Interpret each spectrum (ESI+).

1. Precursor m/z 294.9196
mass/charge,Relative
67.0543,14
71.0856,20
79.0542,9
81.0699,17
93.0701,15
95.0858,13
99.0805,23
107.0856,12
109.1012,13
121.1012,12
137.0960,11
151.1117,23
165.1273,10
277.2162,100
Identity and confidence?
Reads as inorganic or metal-containing ion. A better scan would help confirm this. The spectrum may be mixed. It comes off at 12.6 min. Collision energy 32.

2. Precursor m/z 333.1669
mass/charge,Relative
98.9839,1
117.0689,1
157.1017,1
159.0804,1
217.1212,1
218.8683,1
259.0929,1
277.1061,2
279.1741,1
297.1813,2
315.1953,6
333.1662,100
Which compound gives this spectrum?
Best ion formula, uncertain: C17H26NaO5+. It comes off at 12.6 min. Collision energy 32.

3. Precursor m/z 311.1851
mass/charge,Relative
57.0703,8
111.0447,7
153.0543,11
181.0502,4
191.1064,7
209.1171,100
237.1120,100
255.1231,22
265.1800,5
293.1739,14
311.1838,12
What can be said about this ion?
Ion C17H27O5+, likely [M+H]+ of C17H26O5; structure open. It comes off at 12.6 min. Collision energy 32.
Peak assignments: 311.1838 = C17H27O5+ precursor; 293.1739 = C17H25O4+; 265.1800 = C16H25O3+; 255.1231 = C13H19O5+; 237.1120 = C13H17O4+; 209.1171 = C12H17O3+; 191.1064 = C12H15O2+; 181.0502 = C9H9O4+; 153.0543 = C8H9O3+; 111.0447 = C6H7O2+; 57.0703 = C4H9+

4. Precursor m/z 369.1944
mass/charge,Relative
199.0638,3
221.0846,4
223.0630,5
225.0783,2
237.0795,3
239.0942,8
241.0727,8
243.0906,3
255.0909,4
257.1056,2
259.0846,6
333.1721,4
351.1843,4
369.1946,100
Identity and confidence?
Neutral losses: H2O to 351.1843. It comes off at 12.6 min. Collision energy 32.

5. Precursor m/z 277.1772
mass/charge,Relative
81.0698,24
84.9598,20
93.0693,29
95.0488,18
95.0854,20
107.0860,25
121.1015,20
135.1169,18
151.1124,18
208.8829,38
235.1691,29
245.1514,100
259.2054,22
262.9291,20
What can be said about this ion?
Reads as inorganic or metal-containing ion. A better scan would help confirm this. The spectrum may be mixed. It comes off at 12.6 min. Collision energy 32.

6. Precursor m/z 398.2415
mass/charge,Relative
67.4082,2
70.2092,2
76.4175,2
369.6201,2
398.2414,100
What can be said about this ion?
Best ion formula, uncertain: C21H33N3NaO3+. This ion alone may not settle the call. It comes off at 12.6 min. Collision energy 32.

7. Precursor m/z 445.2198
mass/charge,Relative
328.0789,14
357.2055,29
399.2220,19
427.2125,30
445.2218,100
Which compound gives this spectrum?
Best ion formula, uncertain: C23H34NaO7+. It comes off at 12.6 min. Collision energy 32.

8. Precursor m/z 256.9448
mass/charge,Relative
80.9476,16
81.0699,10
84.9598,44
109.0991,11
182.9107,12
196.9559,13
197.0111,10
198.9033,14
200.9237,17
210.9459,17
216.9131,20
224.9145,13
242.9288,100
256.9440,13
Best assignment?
Reads as inorganic or metal-containing ion. The spectrum may be mixed. It comes off at 12.6 min. Collision energy 32.

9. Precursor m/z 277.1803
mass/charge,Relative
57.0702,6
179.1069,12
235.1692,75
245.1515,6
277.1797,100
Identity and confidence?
[M+H]+ of C17H24O3; a weak lead is (2,6-ditert-butyl-4-formylphenyl) acetate, CC(=O)Oc1c(C(C)(C)C)cc(C=O)cc1C(C)(C)C or something close to it. It comes off at 12.6 min. Collision energy 32.
Peak assignments: 277.1797 = C17H25O3+ precursor; 235.1692 = C15H23O2+; 179.1069 = C11H15O2+; 57.0702 = C4H9+
Structure candidates for C17H24O3 [M+H]+, most likely first: (2,6-ditert-butyl-4-formylphenyl) acetate, CC(=O)Oc1c(C(C)(C)C)cc(C=O)cc1C(C)(C)C, p=0.21; (2,4-ditert-butyl-6-formylphenyl) acetate, CC(=O)Oc1c(C=O)cc(C(C)(C)C)cc1C(C)(C)C, p=0.05; (3,6-ditert-butyl-2-formylphenyl) acetate, CC(=O)Oc1c(C(C)(C)C)ccc(C(C)(C)C)c1C=O, p=0.03; CC(=O)OC=C1C=C(C(C)(C)C)C(=O)C(C(C)(C)C)=C1, p=0.03; none of these, p=0.68

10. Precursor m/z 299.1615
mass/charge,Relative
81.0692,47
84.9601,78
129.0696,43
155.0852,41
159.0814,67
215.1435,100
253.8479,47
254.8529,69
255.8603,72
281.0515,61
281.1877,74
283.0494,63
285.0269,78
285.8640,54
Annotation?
Best ion formula, uncertain: C17H24NaO3+. This ion alone may not settle the call. The spectrum may be mixed. It comes off at 12.6 min. Collision energy 32.

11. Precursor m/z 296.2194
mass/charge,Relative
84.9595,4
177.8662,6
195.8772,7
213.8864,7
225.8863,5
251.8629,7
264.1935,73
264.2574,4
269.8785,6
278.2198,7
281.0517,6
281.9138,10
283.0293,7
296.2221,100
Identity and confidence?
Reads as inorganic or metal-containing ion. A better scan would help confirm this. It comes off at 12.6 min. Collision energy 32.

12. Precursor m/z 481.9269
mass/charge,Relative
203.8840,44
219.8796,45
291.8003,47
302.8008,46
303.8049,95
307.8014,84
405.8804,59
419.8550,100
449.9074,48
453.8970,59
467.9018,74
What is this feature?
Reads as inorganic or metal-containing ion. It comes off at 12.6 min. Collision energy 32.

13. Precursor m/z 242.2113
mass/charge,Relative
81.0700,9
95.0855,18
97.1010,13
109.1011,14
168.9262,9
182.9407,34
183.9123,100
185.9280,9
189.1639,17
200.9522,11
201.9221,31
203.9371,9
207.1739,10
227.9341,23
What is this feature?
Best ion formula, uncertain: C14H28NO2+. This ion alone may not settle the call. Some main peaks are unassigned, so the spectrum may be mixed. The spectrum may be mixed. It comes off at 12.6 min. Collision energy 32.

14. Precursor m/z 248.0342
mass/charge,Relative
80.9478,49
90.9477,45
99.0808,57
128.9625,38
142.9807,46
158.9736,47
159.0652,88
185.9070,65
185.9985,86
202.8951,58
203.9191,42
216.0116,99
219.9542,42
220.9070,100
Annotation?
Reads as inorganic or metal-containing ion. It comes off at 12.7 min. Collision energy 32.

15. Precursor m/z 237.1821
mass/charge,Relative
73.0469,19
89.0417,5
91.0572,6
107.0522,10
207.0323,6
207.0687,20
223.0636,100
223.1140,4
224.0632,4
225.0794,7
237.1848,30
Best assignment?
Reads as siloxane background ion. The spectrum may be mixed. It comes off at 12.7 min. Collision energy 32.

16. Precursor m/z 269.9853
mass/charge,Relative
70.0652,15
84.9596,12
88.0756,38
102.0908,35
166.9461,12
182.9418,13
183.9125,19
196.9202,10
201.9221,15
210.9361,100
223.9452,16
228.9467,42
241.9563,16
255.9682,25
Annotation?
Reads as inorganic or metal-containing ion. It comes off at 12.7 min. Collision energy 32.

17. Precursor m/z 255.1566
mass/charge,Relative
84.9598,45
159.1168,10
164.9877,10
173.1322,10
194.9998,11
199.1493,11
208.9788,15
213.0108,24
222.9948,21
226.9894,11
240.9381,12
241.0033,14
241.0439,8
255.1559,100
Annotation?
No confident match or formula. It comes off at 12.7 min. Collision energy 32.

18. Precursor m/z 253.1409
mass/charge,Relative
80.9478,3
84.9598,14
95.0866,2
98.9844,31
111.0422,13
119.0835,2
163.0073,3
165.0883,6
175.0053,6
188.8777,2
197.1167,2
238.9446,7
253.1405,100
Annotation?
Best ion formula, uncertain: C12H22NaO4+. This spectrum alone may not be enough to confirm it. The spectrum may be mixed. It comes off at 12.7 min. Collision energy 32.
Peak assignments: 253.1405 = C12H22NaO4+ precursor; 197.1167 = C11H17O3+; 165.0883 = C8H14NaO2+; 111.0422 = C4H8NaO2+

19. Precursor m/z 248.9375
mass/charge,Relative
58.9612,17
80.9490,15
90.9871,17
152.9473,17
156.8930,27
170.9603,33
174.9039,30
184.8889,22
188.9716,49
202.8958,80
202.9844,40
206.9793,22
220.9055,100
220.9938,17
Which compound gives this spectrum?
Reads as inorganic or metal-containing ion. The spectrum may be mixed. It comes off at 12.7 min. Collision energy 32.

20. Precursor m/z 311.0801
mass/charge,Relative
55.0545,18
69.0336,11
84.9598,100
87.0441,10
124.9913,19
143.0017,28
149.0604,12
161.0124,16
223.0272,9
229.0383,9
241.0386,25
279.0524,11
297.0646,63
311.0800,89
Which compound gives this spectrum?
By mass alone: 87.0441 C4H7O2+, 69.0336 C4H5O+, 55.0545 C4H7+. It comes off at 12.7 min. Collision energy 32.

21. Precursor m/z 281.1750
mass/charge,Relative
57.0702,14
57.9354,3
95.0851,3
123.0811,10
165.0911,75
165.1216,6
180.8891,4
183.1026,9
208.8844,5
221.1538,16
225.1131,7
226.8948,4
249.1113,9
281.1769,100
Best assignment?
Neutral losses: C2H4O2 to 221.1538. Tentative formulas, best first: C16H25O4+, score 0.83. Top candidate: [M+H]+ of C16H24O4. Under C16H25O4+: assigned ions: 225.1131 C12H17O4+, 221.1538 C14H21O2+, 183.1026 C10H15O3+, 165.0911 C10H13O2+, 123.0811 C8H11O+, 95.0851 C7H11+, 57.0702 C4H9+. It comes off at 12.7 min. Collision energy 32.

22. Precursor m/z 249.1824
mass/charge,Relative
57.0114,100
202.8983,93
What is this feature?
Reads as inorganic or metal-containing ion. A better scan would help confirm this. The spectrum may be mixed. It comes off at 12.7 min. Collision energy 32.

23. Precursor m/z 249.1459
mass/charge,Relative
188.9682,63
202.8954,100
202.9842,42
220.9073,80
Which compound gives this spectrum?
Best ion formula, uncertain: C13H22NaO3+. This ion alone may not settle the call. The spectrum may be mixed. It comes off at 12.7 min. Collision energy 32.

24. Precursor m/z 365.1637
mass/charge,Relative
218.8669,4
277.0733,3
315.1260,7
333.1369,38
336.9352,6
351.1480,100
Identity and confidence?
Neutral losses: CH4O to 333.1369. Tentative formulas, best first: C16H29O7S+, score 0.14. It comes off at 12.8 min. Collision energy 32.

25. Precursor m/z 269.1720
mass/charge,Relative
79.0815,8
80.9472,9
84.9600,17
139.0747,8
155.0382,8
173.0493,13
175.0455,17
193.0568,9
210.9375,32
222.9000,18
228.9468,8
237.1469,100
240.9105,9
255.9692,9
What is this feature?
Neutral losses: CH4O to 237.1469. It comes off at 12.8 min. Collision energy 32.

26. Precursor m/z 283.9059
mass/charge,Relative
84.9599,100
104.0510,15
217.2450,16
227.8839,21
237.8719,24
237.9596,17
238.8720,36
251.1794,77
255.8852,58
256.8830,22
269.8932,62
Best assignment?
Reads as inorganic or metal-containing ion. The spectrum may be mixed. It comes off at 12.8 min. Collision energy 32.

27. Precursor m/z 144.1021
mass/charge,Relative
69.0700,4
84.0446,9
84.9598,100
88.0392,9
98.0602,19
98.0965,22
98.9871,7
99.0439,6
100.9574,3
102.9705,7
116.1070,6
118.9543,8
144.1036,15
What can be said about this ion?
Composition C7H14NO2+; not identified further. Some main peaks are unassigned, so the spectrum may be mixed. It comes off at 12.8 min. Collision energy 32.

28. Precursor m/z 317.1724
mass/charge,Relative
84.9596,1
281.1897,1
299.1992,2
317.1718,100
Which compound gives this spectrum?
Best ion formula, uncertain: C17H26NaO4+. It comes off at 12.8 min. Collision energy 32.

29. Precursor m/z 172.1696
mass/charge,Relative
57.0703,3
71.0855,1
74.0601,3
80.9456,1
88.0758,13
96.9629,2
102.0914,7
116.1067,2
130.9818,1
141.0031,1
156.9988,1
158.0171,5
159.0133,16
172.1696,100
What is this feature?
Composition C10H22NO+; not identified further. It comes off at 12.8 min. Collision energy 32.
Peak assignments: 172.1696 = C10H22NO+ precursor; 116.1067 = C6H14NO+; 102.0914 = C5H12NO+; 88.0758 = C4H10NO+; 74.0601 = C3H8NO+; 71.0855 = C5H11+; 57.0703 = C4H9+

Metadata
Sample origin: Homo sapiens
Mass spectrometer: Thermo Q Exactive HF-X Orbitrap
Study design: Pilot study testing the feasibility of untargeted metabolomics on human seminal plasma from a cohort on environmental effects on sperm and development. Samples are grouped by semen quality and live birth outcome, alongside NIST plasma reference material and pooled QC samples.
Material: seminal plasma
Clinical group: normal semen quality
Birth outcome: Live birth
Sample metadata: seminal quality: NSQ
Title: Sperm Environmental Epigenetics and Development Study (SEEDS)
